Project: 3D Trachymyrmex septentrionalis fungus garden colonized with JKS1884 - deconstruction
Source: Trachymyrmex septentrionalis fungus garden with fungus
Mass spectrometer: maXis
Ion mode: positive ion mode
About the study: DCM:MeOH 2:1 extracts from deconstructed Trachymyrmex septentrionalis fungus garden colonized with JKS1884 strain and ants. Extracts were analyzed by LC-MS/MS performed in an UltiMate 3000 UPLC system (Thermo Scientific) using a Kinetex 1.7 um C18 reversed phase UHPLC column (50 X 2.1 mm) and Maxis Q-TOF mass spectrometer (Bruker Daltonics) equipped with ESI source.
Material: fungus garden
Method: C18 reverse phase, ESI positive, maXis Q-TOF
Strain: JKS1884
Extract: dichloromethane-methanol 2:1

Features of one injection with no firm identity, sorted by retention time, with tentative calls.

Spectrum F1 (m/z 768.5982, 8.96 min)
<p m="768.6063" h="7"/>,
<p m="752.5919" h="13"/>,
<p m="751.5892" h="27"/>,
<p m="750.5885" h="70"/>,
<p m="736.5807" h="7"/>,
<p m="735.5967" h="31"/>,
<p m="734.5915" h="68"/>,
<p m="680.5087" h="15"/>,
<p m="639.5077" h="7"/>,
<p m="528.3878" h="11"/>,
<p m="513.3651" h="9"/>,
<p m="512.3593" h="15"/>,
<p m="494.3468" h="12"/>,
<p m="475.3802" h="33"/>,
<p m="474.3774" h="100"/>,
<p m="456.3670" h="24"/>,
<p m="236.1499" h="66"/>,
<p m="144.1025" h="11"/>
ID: Losses from the precursor: H2O to 750.5885. By mass alone: 144.1025 C7H14NO2+.

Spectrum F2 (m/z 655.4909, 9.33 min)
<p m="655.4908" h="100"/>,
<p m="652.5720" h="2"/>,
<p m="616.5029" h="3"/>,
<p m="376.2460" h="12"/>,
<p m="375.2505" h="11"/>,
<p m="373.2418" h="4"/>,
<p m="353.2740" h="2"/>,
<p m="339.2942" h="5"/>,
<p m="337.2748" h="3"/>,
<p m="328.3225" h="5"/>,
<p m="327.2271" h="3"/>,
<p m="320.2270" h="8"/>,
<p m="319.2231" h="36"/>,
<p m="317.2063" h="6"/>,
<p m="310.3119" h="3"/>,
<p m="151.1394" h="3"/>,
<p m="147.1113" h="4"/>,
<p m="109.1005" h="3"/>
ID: Tentative composition C39H68NaO6+. The call may need more than this one scan.

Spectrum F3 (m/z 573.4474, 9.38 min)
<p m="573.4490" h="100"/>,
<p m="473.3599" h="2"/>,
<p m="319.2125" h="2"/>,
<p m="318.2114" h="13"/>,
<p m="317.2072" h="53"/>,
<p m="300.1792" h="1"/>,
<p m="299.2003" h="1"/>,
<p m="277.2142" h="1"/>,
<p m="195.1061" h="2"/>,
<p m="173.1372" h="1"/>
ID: Tentative composition C36H61O5+. A better scan would help confirm this.

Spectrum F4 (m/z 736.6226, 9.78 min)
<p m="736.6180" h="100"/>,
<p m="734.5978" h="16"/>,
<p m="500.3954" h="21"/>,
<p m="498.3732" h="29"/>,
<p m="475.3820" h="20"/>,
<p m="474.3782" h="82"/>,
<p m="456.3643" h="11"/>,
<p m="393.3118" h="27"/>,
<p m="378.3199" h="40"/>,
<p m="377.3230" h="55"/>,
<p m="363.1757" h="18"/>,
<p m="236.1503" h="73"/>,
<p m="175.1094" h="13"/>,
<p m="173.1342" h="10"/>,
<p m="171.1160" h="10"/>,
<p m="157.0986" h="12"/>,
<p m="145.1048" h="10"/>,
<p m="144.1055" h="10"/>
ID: Not annotated.

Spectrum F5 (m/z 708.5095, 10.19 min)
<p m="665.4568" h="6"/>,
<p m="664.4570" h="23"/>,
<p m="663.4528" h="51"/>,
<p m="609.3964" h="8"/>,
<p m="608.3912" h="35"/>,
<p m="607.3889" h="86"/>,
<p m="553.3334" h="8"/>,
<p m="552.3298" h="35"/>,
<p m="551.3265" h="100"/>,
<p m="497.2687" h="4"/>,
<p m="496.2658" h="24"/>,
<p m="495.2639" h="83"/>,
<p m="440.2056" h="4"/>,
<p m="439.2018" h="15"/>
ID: Ranked ion formulas (unconfirmed): C46H66N3O3+ (score 0.09, explains 66%). Losses from the precursor: C2H7N to 663.4528.

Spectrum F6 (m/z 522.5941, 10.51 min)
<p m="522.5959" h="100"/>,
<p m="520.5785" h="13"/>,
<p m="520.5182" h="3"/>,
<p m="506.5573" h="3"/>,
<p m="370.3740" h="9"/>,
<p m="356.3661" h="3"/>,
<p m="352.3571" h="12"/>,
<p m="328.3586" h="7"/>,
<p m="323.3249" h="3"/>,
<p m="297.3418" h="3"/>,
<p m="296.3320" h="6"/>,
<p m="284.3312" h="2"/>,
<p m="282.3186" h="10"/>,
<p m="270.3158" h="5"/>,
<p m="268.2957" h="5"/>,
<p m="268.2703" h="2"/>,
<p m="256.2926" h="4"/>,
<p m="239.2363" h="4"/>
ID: Tentative composition C36H76N+. A better scan would help confirm this.

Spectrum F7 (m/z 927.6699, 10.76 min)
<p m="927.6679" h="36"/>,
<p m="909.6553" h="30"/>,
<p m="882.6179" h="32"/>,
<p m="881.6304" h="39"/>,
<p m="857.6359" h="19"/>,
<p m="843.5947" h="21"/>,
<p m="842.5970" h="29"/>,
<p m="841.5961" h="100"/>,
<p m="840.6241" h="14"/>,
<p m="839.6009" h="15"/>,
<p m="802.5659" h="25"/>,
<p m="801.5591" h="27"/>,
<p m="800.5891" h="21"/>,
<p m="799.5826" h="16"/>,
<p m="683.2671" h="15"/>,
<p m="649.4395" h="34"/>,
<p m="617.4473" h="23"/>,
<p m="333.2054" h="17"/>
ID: Losses from the precursor: C2H7N to 882.6179, C2H6O to 881.6304.

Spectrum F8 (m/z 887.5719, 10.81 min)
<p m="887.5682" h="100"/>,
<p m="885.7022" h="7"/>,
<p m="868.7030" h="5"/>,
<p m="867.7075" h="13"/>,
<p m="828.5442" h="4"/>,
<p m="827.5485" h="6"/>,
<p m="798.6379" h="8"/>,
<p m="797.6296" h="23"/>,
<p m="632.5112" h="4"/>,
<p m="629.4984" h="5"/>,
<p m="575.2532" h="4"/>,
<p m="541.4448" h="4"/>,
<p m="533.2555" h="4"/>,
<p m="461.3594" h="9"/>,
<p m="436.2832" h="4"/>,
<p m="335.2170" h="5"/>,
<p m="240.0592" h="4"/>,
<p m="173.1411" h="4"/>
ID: Tentative composition C55H75N4O6+. A better scan would help confirm this.
